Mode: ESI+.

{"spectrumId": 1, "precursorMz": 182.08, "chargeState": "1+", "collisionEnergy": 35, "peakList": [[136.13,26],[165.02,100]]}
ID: The ion is C9H12NO3+. This scan alone may not settle the call. Eluted at 12.4 min.

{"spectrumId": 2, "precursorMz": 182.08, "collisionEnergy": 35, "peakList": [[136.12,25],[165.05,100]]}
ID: The ion is C9H12NO3+. Eluted at 12.4 min.

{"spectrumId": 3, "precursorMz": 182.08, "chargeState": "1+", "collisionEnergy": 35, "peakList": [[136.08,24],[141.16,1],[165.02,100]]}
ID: The ion is C9H12NO3+. This scan alone may not settle the call. Eluted at 12.5 min.

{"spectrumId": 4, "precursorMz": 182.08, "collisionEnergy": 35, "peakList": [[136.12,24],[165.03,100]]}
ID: Best ion formula, uncertain: C9H12NO3+. Eluted at 12.5 min.

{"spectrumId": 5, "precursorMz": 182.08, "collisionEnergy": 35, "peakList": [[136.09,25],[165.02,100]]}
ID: Best ion formula, uncertain: C9H12NO3+. This scan alone may not settle the call. Eluted at 12.4 min.

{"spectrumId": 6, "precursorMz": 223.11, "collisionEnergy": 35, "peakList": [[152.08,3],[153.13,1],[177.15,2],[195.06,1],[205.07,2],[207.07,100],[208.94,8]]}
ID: Best ion formula, uncertain: C11H15N2O3+. This ion alone may not settle the call. Eluted at 12.4 min.

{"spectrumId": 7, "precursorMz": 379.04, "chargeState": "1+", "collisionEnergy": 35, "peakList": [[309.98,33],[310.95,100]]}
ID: Likely inorganic or metal-containing ion. This scan alone may not settle the call. (p = 0.78). Eluted at 12.5 min.

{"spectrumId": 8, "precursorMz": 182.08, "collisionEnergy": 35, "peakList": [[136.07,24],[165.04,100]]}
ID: The ion is C9H12NO3+. This scan alone may not settle the call. Eluted at 12.4 min.

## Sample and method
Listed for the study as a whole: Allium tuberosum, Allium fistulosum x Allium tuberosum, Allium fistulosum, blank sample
Mass spectrometer: LTQ-FT (Thermo Fisher Scientific)
Run details: tissue: leaf; cultivar: Nakamidori; organism: Allium fistulosum x Allium tuberosum
Data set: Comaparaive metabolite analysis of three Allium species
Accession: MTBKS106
